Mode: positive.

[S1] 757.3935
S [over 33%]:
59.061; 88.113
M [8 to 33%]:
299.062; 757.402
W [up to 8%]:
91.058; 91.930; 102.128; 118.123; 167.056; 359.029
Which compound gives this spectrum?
Fragments with one fitting formula: 118.123 C6H16NO+, 102.128 C6H16N+, 88.113 C5H14N+, 59.061 C2H7N2+. Observed at 257 s.

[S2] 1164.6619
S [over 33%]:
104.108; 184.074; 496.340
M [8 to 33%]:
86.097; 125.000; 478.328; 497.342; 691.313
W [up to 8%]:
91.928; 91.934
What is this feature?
Fragments with one fitting formula: 104.108 C5H14NO+, 86.097 C5H12N+. Possible markers: 104.108 (choline). Observed at 262 s.

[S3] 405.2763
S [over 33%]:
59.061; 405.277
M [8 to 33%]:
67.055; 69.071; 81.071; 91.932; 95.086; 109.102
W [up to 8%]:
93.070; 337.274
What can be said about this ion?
Fragments with one fitting formula: 109.102 C8H13+, 95.086 C7H11+, 93.070 C7H9+, 81.071 C6H9+, 69.071 C5H9+, 67.055 C5H7+, 59.061 C2H7N2+. Ranked ion formulas (unconfirmed): C23H37N2O4+, score 0.27. Observed at 258 s.

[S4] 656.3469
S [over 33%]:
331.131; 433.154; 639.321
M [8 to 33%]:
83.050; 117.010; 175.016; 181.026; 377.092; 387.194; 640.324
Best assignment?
Neutral losses: NH3 to 639.321. Observed at 260 s.

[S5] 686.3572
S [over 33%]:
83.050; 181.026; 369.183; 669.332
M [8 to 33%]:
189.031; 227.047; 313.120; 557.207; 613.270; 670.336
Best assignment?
Likely formula C34H54O9P2 ([M+NH4]+, ion C34H58NO9P2+). (p = 0.80). Observed at 260 s.
Assigned peaks: 669.332 C34H55O9P2+ (NH3 lost); 613.270 C30H47O9P2+ (C4H11N lost); 557.207 C26H39O9P2+ (C8H19N lost); 369.183 C19H30O5P+; 313.120 C15H22O5P+; 227.047 C10H12O4P+; 189.031 C7H10O4P+; 181.026 C5H10O5P+; 83.050 C5H7O+

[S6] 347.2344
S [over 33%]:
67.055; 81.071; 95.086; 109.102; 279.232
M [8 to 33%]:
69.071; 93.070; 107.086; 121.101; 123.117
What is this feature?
Likely formula C19H35ClO3 ([M+H]+, ion C19H36ClO3+). Another ion of the same compound would help confirm this. (p = 0.85). Observed at 264 s.
Assigned peaks: 279.232 C18H31O2+ (CH5ClO lost); 123.117 C9H15+; 121.101 C9H13+; 109.102 C8H13+; 107.086 C8H11+; 95.086 C7H11+; 93.070 C7H9+; 81.071 C6H9+; 69.071 C5H9+; 67.055 C5H7+

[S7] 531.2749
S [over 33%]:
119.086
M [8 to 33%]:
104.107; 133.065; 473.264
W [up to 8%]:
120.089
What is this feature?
Fragments with one fitting formula: 119.086 C9H11+, 104.107 C5H14NO+. Observed at 264 s.

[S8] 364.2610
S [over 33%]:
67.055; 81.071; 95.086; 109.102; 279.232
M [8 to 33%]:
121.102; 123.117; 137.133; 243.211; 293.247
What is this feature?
Likely formula C19H35ClO3 ([M+NH4]+, ion C19H39ClNO3+). Another ion of the same compound would help confirm this. (p = 0.84). Observed at 264 s.
Assigned peaks: 137.133 C10H17+; 123.117 C9H15+; 121.102 C9H13+; 109.102 C8H13+; 95.086 C7H11+; 81.071 C6H9+; 67.055 C5H7+

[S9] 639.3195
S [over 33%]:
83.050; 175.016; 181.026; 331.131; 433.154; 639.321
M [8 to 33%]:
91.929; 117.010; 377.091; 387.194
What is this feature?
No confident match or formula. Observed at 261 s.

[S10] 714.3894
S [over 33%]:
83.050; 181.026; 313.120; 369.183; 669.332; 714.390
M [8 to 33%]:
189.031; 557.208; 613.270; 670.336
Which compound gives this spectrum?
Neutral losses: C2H7N to 669.332. Observed at 261 s.

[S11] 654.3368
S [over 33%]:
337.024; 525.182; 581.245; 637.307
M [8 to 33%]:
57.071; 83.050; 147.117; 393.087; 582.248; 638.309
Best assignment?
Tentative composition C33H54NO8P2+. (p = 0.79). Observed at 263 s.
Assigned peaks: 637.307 C33H51O8P2+ (NH3 lost); 581.245 C29H43O8P2+ (C4H11N lost); 525.182 C25H35O8P2+ (C8H19N lost); 393.087 C15H23O8P2+; 147.117 C11H15+; 83.050 C5H7O+; 57.071 C4H9+
Structure candidates for C33H50O8P2 [M+NH4]+, most likely first: CC(C)(C)c1ccc(OP2(=O)OCC3(CO2)COP(=O)(Oc2ccc(C(C)(C)C)cc2C(C)(C)C)OC3)c(C(C)(C)C)c1 51%; other 49%

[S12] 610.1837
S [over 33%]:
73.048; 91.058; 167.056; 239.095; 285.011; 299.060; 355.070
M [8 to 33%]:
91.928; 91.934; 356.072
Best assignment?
Likely siloxane background ion. (p = 0.95). Observed at 265 s.

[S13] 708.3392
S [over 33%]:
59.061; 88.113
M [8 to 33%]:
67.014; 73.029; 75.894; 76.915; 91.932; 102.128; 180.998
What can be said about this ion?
Tentative composition C34H57NNaO9P2+. Another ion of the same compound would help confirm this. (p = 0.78). Observed at 259 s.
Assigned peaks: 102.128 C6H16N+; 88.113 C5H14N+; 73.029 C3H5O2+

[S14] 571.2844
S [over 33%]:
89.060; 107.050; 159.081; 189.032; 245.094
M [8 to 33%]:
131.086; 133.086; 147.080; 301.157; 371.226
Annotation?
Fragments with one fitting formula: 131.086 C10H11+, 89.060 C4H9O2+. Possible markers: 89.060 (polyethylene glycol unit). Observed at 262 s.

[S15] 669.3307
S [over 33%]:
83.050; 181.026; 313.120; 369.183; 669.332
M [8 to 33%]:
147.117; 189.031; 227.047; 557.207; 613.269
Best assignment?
Likely formula C34H54O9P2 ([M+H]+, ion C34H55O9P2+). (p = 0.85). Observed at 260 s.
Assigned peaks: 669.332 precursor; 613.269 C30H47O9P2+ (C4H8 lost); 557.207 C26H39O9P2+ (C8H16 lost); 369.183 C19H30O5P+; 313.120 C15H22O5P+; 227.047 C10H12O4P+; 189.031 C7H10O4P+; 181.026 C5H10O5P+; 147.117 C11H15+; 83.050 C5H7O+
Structure candidates for C34H54O9P2 [M+H]+, most likely first: COP(=O)(OCC1(CO)COP(=O)(Oc2ccc(C(C)(C)C)cc2C(C)(C)C)OC1)Oc1ccc(C(C)(C)C)cc1C(C)(C)C (in silico) 19%; other 81%

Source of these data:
Sample origin: Homo sapiens
Acquired on: Q-Exactive
Preparation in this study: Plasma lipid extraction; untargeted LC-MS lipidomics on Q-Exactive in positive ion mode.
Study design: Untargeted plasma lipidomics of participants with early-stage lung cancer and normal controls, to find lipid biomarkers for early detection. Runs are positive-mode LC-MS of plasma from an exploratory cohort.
Sample metadata: method: positive mode LC-MS, Q-Exactive; clinical group: normal control; material: plasma
Study: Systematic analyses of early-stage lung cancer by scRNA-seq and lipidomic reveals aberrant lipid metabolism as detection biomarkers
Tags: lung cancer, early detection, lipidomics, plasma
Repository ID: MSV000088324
